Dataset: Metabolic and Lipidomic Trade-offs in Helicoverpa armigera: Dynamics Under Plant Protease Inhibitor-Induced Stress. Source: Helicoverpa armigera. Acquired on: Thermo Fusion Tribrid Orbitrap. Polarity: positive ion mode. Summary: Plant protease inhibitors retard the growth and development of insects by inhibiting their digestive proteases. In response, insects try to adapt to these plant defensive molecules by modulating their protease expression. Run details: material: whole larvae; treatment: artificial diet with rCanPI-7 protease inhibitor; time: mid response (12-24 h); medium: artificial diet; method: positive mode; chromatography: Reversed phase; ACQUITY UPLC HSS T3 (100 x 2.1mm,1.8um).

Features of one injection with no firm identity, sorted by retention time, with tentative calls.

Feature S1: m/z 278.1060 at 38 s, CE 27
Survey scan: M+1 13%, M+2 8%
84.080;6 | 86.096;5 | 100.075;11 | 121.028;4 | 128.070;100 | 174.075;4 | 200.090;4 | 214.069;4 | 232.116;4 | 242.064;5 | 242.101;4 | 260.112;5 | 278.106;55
Ranked ion formulas (unconfirmed): C11H20NO5S+ (score 0.69, explains 85%). Top candidate: [M+H]+ of C11H19NO5S. If C11H20NO5S+: peaks explained: 232.116 C10H18NO5+, 214.069 C9H12NO5+, 128.070 C6H10NO2+, 100.075 C5H10NO+, 86.096 C5H12N+, 84.080 C5H10N+.

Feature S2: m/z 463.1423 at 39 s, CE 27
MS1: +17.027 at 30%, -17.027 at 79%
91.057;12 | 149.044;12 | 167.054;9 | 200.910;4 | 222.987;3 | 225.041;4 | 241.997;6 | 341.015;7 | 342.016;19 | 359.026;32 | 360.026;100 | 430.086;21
Reads as siloxane background ion. A better scan would help confirm this. (p = 0.93)

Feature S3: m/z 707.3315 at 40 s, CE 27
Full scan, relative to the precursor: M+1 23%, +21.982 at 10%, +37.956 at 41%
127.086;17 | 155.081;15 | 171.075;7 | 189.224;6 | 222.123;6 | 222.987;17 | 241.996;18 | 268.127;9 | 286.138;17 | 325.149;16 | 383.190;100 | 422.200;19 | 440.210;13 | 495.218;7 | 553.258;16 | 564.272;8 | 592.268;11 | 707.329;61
No confident match or formula.

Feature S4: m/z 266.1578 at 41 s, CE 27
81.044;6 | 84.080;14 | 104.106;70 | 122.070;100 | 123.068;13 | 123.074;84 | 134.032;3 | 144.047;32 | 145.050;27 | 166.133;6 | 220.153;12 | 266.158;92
The ion is C11H24NO6+. A better scan would help confirm this. The spectrum may be mixed.

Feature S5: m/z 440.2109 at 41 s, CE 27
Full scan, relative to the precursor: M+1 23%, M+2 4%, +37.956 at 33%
86.060;8 = C4H8NO+ | 116.070;16 = C5H10NO2+ | 127.086;100 = C6H11N2O+ | 155.080;77 = C7H11N2O2+ | 171.075;14 = C7H11N2O3+ | 173.091;10 = C7H13N2O3+ | 184.072;6 | 228.097;4 | 250.117;6 = C12H16N3O3+ | 268.127;13 = C12H18N3O4+ | 286.138;46 = C12H20N3O5+ | 325.148;17 = C14H21N4O5+ | 383.190;13 = C17H27N4O6+ loss of C2H3NO | 440.211;13 = precursor
[M+H]+ of C19H29N5O7; a weak lead is NCC(=O)N1CCCC1C(=O)N1CC(O)CC1C(=O)NCC(=O)N1CCCC1C(=O)O or something close to it. A better scan would help confirm this. (p = 0.67).
Ranked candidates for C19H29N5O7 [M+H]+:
  NCC(=O)N1CCCC1C(=O)N1CC(O)CC1C(=O)NCC(=O)N1CCCC1C(=O)O: 0.67
  none of these: 0.33

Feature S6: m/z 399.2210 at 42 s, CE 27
84.080;12 = C5H10N+ | 86.059;11 = C4H8NO+ | 86.096;10 = C5H12N+ | 116.070;34 = C5H10NO2+ | 143.080;6 = C6H11N2O2+ | 155.080;7 = C7H11N2O2+ | 171.075;23 = C7H11N2O3+ | 173.091;43 = C7H13N2O3+ | 187.106;7 = C8H15N2O3+ | 195.976;5 | 199.143;16 = C10H19N2O2+ | 215.137;9 = C10H19N2O3+ | 227.137;16 = C11H19N2O3+ | 229.153;8 = C11H21N2O3+ | 241.996;9 | 286.138;100 = C12H20N3O5+ | 293.209;5 | 399.222;11 = precursor
Best ion formula, uncertain: C18H31N4O6+. A better scan would help confirm this. (p = 0.78) The spectrum may be mixed.

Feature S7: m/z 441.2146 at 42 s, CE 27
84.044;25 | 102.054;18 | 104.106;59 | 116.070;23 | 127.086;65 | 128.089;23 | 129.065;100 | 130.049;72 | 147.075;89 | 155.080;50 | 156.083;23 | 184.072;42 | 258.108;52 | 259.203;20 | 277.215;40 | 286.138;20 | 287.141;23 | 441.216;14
Fragments with one fitting formula: 130.049 C5H8NO3+, 116.070 C5H10NO2+, 104.106 C5H14NO+, 102.054 C4H8NO2+, 84.044 C4H6NO+. Possible markers: 104.106 (choline), 84.044 (glutamate or glutamine fragment). The spectrum may be mixed.

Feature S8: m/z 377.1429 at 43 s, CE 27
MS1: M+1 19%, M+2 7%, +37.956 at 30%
84.080;4 | 99.044;6 = C5H7O2+ | 118.085;3 | 229.095;3 | 243.086;100 | 244.094;12 | 257.102;20 | 282.086;8 = C15H12N3O3+ loss of C2H9NO3 | 359.132;7 = C17H19N4O5+ loss of H2O | 360.116;14 = C17H18N3O6+ loss of NH3 | 377.143;71 = precursor
Likely Riboflavin, Cc1cc2nc3c(=O)[nH]c(=O)nc-3n(CC(O)C(O)C(O)CO)c2cc1C (C17H20N4O6, [M+H]+). Likely class: Pteridines and derivatives. (p = 0.85).
Ranked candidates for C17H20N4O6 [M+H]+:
  Riboflavin, Cc1cc2nc3c(=O)[nH]c(=O)nc-3n(CC(O)C(O)C(O)CO)c2cc1C: 0.85
  none of these: 0.15

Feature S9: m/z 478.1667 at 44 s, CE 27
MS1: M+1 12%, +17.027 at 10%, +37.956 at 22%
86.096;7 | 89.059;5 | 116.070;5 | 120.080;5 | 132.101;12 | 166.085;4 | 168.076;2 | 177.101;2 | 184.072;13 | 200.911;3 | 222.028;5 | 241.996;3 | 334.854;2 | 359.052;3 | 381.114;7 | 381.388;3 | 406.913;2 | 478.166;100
Fragments with one fitting formula: 116.070 C5H10NO2+, 89.059 C4H9O2+, 86.096 C5H12N+. Possible markers: 89.059 (polyethylene glycol unit). Ranked ion formulas (unconfirmed): C18H28N3O12+ (score 0.17, explains 78%).

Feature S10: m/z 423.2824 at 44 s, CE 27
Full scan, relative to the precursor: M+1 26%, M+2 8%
83.060;12 = C4H7N2+ | 84.044;25 = C4H6NO+ | 84.080;10 = C5H10N+ | 101.070;25 = C4H9N2O+ | 102.054;24 = C4H8NO2+ | 121.100;11 = C9H13+ | 129.065;100 = C5H9N2O2+ | 130.049;92 = C5H8NO3+ | 135.116;12 = C10H15+ | 147.075;88 = C5H11N2O3+ | 147.116;14 = C11H15+ | 159.116;8 = C12H15+ | 161.131;12 = C12H17+ | 175.147;12 = C13H19+ | 241.193;12 = C18H25+ | 259.204;25 = C18H27O+ | 277.214;46 = C18H29O2+ | 294.241;9 = C18H32NO2+
Likely formula C23H38N2O5 ([M+H]+, ion C23H39N2O5+). Likely class: Carboxylic acids and derivatives. (p = 0.83)

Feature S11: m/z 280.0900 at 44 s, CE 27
81.070;5 = C6H9+ | 84.080;19 = C5H10N+ | 86.096;19 = C5H12N+ | 91.054;6 = C7H7+ | 95.085;5 = C7H11+ | 104.106;69 = C5H14NO+ | 116.070;5 = C5H10NO2+ | 120.080;18 = C8H10N+ | 121.084;9 | 130.086;5 = C6H12NO2+ | 136.075;4 | 139.122;5 | 144.080;4 | 149.022;8 | 150.026;7 | 178.133;4 | 221.017;100 = C5H11NaO6P+ loss of C3H9N | 280.092;8 = precursor
Likely Glycero-3-phosphocholine, C[N+](C)(C)CCOP(=O)([O-])OCC(O)CO or a close isomer (C8H20NO6P, [M+Na]+). (p = 0.71) The spectrum may be mixed.
Ranked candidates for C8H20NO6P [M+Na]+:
  Glycero-3-phosphocholine, C[N+](C)(C)CCOP(=O)([O-])OCC(O)CO: 0.36
  beta-glycerylphosphocholine, C[N+](C)(C)CCOP(=O)([O-])OC(CO)CO: 0.07
  none of these: 0.57

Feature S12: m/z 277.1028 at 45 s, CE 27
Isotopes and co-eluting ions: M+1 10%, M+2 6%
79.054;5 = C6H7+ | 81.069;9 = C6H9+ | 83.085;4 = C6H11+ | 84.080;15 = C5H10N+ | 91.054;5 = C7H7+ | 93.069;18 = C7H9+ | 95.085;10 = C7H11+ | 105.069;6 = C8H9+ | 107.085;13 = C8H11+ | 109.100;4 = C8H13+ | 119.084;6 = C9H11+ | 121.100;15 = C9H13+ | 133.100;6 | 135.116;22 | 147.115;5 | 149.131;9 | 161.131;5 | 277.103;100 = precursor
Best ion formula, uncertain: C10H17N2O7+. This spectrum alone may not be enough to confirm it. (p = 0.68).
Ranked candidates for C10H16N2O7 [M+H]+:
  .gamma.-Glutamyl-L-glutamic Acid, NC(CCC(=O)NC(CCC(=O)O)C(=O)O)C(=O)O: 0.07
  Glu-glu, NC(CCC(=O)O)C(=O)NC(CCC(=O)O)C(=O)O: 0.04
  none of these: 0.89

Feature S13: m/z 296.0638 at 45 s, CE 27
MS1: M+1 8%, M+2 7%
86.096;17 = C5H12N+ | 104.106;100 = C5H14NO+ choline | 236.991;17 = C5H11KO6P+ (piece *CCOP(=O)([O-])OCC(O)CO) | 296.064;4 = precursor
Likely Glycero-3-phosphocholine, C[N+](C)(C)CCOP(=O)([O-])OCC(O)CO (C8H20NO6P, [M+K]+). Likely class: Glycerophospholipids. (p = 0.87).
Ranked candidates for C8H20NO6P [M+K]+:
  Glycero-3-phosphocholine, C[N+](C)(C)CCOP(=O)([O-])OCC(O)CO: 0.87
  none of these: 0.13

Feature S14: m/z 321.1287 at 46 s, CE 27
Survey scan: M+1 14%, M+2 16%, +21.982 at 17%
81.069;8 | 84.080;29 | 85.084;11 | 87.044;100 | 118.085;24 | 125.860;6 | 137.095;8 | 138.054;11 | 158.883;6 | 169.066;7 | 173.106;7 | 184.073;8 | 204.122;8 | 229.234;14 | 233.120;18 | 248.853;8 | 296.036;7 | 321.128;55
Fragments with one fitting formula: 118.085 C5H12NO2+, 87.044 C4H7O2+, 84.080 C5H10N+, 81.069 C6H9+. Possible markers: 84.080 (lysine or pipecolate immonium). Ranked ion formulas (unconfirmed): C12H21N2O8+ (score 0.21, explains 60%).

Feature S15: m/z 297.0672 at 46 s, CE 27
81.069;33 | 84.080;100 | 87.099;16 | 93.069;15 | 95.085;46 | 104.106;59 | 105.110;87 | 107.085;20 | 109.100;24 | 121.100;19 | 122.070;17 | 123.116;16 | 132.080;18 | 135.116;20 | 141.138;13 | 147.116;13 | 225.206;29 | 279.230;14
Fragments with one fitting formula: 95.085 C7H11+, 93.069 C7H9+, 84.080 C5H10N+, 81.069 C6H9+. Possible markers: 84.080 (lysine or pipecolate immonium). The spectrum may be mixed.

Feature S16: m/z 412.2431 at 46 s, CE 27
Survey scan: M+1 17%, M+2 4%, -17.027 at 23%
77.072;4 | 84.080;9 = C5H10N+ | 86.096;6 = C5H12N+ | 87.044;9 = C4H7O2+ | 89.059;5 = C4H9O2+ | 116.070;6 = C5H10NO2+ | 130.967;5 | 170.093;5 = C5H17NO3P+ | 184.072;43 = C5H15NO4P+ | 194.997;5 | 207.013;7 | 244.009;5 | 412.243;100 = precursor
The ion is C18H39NO7P+. Likely class: Glycerophospholipids. A better scan would help confirm this. (p = 0.95)

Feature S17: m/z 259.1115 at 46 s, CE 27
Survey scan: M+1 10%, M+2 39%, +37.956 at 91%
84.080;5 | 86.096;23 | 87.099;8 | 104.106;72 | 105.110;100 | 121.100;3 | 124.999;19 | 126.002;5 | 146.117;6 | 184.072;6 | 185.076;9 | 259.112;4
Best ion formula, uncertain: C8H21NO6P+. The selected precursor is its M+1 isotope peak. (p = 0.70)

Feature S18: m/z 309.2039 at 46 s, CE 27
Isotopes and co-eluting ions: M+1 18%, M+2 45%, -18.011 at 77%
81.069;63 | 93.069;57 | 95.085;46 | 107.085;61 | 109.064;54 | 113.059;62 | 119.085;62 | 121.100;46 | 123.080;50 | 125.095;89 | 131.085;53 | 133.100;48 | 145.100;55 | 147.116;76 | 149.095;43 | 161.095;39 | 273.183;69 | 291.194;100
Fragments with one fitting formula: 147.116 C11H15+, 145.100 C11H13+, 133.100 C10H13+, 131.085 C10H11+, 121.100 C9H13+, 119.085 C9H11+, 107.085 C8H11+, 95.085 C7H11+, 93.069 C7H9+, 81.069 C6H9+.

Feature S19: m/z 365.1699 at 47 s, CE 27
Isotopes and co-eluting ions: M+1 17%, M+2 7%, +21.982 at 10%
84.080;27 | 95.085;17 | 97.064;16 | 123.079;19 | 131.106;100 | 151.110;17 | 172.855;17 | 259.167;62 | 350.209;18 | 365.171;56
Fragments with one fitting formula: 95.085 C7H11+, 84.080 C5H10N+. Possible markers: 84.080 (lysine or pipecolate immonium). Ranked ion formulas (unconfirmed): C18H25N2O6+ (score 0.38, explains 83%).

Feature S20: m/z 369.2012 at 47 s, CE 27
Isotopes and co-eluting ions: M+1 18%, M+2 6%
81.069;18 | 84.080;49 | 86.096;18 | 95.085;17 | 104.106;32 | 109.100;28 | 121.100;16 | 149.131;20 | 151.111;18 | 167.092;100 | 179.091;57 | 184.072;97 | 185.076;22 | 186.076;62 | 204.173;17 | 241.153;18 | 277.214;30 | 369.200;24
Fragments with one fitting formula: 109.100 C8H13+, 104.106 C5H14NO+, 95.085 C7H11+, 86.096 C5H12N+, 84.080 C5H10N+, 81.069 C6H9+. Possible markers: 104.106 (choline), 84.080 (lysine or pipecolate immonium). Ranked ion formulas (unconfirmed): C18H29N2O6+ (score 0.12, explains 91%).

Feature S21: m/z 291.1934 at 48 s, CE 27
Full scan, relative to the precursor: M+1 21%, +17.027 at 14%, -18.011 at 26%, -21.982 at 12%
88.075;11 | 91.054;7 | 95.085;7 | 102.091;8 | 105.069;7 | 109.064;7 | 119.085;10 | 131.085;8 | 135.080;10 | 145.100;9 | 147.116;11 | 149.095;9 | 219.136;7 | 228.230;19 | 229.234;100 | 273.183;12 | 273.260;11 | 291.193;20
Best ion formula, uncertain: C18H27O3+. A better scan would help confirm this.

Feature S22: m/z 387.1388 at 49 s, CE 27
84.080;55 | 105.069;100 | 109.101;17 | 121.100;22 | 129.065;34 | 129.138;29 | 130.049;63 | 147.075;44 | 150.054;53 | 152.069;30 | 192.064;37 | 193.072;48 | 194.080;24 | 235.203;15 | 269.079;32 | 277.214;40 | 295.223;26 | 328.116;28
Fragments with one fitting formula: 147.075 C5H11N2O3+, 129.138 C7H17N2+, 109.101 C8H13+, 105.069 C8H9+, 84.080 C5H10N+. Possible markers: 84.080 (lysine or pipecolate immonium). Ranked ion formulas (unconfirmed): C16H23N2O9+ (score 0.25, explains 79%). The spectrum may be mixed.

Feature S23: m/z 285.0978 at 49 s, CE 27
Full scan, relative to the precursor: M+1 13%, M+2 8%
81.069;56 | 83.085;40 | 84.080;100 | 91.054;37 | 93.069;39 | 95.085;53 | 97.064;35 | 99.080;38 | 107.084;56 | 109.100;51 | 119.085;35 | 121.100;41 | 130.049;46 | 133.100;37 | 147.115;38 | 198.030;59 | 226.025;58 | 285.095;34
Losses from the precursor: C3H9N to 226.025. Fragments with one fitting formula: 130.049 C5H8NO3+, 121.100 C9H13+, 109.100 C8H13+, 95.085 C7H11+, 93.069 C7H9+, 91.054 C7H7+, 84.080 C5H10N+, 83.085 C6H11+, 81.069 C6H9+. Possible markers: 91.054 (benzyl or tropylium), 84.080 (lysine or pipecolate immonium). Ranked ion formulas (unconfirmed): C14H13N4O3+ (score 0.30, explains 87%).

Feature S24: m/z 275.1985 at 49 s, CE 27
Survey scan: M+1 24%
79.054;8 = C6H7+ | 81.069;9 = C6H9+ | 91.054;19 = C7H7+ | 93.069;16 = C7H9+ | 95.085;14 = C7H11+ | 105.069;40 = C8H9+ | 107.085;13 = C8H11+ | 118.086;100 | 119.085;25 = C9H11+ | 121.100;9 = C9H13+ | 131.085;14 = C10H11+ | 133.100;34 = C10H13+ | 145.100;16 = C11H13+ | 147.116;42 = C11H15+ | 159.116;14 = C12H15+ | 161.131;14 = C12H17+ | 257.188;9 = C18H25O+ loss of H2O | 275.199;54 = precursor
Best ion formula, uncertain: C18H27O2+. May be an in-source fragment. (p = 0.80)

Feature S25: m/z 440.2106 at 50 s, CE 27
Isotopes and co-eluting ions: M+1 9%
86.059;9 = C4H8NO+ | 116.070;27 = C5H10NO2+ | 120.081;7 = C8H10N+ | 127.086;100 = C6H11N2O+ | 155.081;76 = C7H11N2O2+ | 171.075;15 = C7H11N2O3+ | 173.091;7 = C7H13N2O3+ | 184.072;8 | 222.029;8 | 268.127;11 = C12H18N3O4+ | 286.138;44 = C12H20N3O5+ | 297.155;8 = C13H21N4O4+ | 319.790;8 | 325.147;13 = C14H21N4O5+ | 383.190;14 = C17H27N4O6+ loss of C2H3NO | 404.755;9 | 404.955;8 | 440.211;29 = precursor
Likely NCC(=O)N1CCCC1C(=O)N1CC(O)CC1C(=O)NCC(=O)N1CCCC1C(=O)O or a close isomer (C19H29N5O7, [M+H]+). (p = 0.70).
Ranked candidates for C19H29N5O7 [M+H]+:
  NCC(=O)N1CCCC1C(=O)N1CC(O)CC1C(=O)NCC(=O)N1CCCC1C(=O)O: 0.70
  none of these: 0.30
